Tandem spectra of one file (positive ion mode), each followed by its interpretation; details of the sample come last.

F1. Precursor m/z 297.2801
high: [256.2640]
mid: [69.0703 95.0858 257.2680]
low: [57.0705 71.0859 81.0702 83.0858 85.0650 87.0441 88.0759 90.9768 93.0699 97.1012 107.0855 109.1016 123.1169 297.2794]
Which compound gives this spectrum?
Best ion formula, uncertain: C19H37O2+. Retention 293 s.

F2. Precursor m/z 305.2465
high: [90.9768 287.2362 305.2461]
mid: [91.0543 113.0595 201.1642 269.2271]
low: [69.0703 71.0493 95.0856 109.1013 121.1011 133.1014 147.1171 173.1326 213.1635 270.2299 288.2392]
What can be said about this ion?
Best ion formula, uncertain: C18H34NaO2+. This ion alone may not settle the call. Retention 280 s.

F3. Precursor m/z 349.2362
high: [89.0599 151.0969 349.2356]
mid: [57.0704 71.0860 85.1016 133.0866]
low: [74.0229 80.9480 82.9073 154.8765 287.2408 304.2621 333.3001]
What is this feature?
Best ion formula, uncertain: C19H34NaO4+. This ion alone may not settle the call. (p = 0.81). Retention 284 s.
Annotated peaks: m/z 349.2356 C19H34NaO4+ (precursor); m/z 151.0969 C6H15O4+ (loss of C13H19Na); m/z 85.1016 C6H13+; m/z 71.0860 C5H11+; m/z 57.0704 C4H9+

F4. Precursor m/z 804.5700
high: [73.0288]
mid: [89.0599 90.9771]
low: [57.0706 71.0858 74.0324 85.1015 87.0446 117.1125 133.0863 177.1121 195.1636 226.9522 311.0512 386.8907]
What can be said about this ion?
Ion C39H82NO15+, likely [M+NH4]+ of C39H78O15; structure open. A better scan would help confirm this. (p = 0.73). Retention 286 s.
Annotated peaks: m/z 177.1121 C8H17O4+; m/z 133.0863 C6H13O3+; m/z 89.0599 C4H9O2+; m/z 87.0446 C4H7O2+; m/z 85.1015 C6H13+; m/z 73.0288 C3H5O2+; m/z 71.0858 C5H11+; m/z 57.0706 C4H9+
Chance of each structure for C39H78O15 [M+NH4]+: 0.32 CCCCCCCCCCCCCOCCOCCOCCOCCOCCOCCOCCOCCOCCOCCOCCOCCOCC(=O)O; 0.68 other

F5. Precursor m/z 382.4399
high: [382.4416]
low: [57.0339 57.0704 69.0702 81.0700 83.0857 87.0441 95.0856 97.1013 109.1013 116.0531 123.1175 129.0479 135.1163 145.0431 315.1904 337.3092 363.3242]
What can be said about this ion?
Best ion formula, uncertain: C26H56N+. Retention 307 s.

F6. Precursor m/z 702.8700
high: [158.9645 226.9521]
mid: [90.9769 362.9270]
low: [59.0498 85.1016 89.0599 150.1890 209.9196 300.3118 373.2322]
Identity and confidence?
Fragments with one fitting formula: 89.0599 C4H9O2+, 59.0498 C3H7O+. Retention 292 s.

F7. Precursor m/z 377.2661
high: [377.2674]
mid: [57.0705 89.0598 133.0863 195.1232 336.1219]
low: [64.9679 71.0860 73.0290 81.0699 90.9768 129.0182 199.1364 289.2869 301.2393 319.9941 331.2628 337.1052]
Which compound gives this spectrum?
A weak lead: MG 18:2, C21H38O4, [M+Na]+. This ion alone may not settle the call. (p = 0.56). Retention 286 s.
Annotated peaks: m/z 377.2674 C21H38NaO4+ (precursor); m/z 331.2628 C20H36NaO2+ (loss of CH2O2); m/z 301.2393 C17H33O4+ (loss of C4H5Na); m/z 129.0182 C5H5O4+; m/z 81.0699 C6H9+; m/z 73.0290 C3H5O2+; m/z 71.0860 C5H11+; m/z 57.0705 C4H9+

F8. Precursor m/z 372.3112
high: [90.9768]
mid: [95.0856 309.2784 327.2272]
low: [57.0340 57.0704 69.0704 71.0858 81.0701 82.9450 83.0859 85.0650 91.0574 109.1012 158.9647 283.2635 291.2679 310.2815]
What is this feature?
Best ion formula, uncertain: C21H42NO4+. Some main peaks are unassigned, so the spectrum may be mixed. Retention 290 s.

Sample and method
Species: Homo sapiens
MS platform: Q Exactive
Run details: extract: ethanol-water (9:1); run type: standard; method: C18 reverse phase, positive ESI, Q Exactive
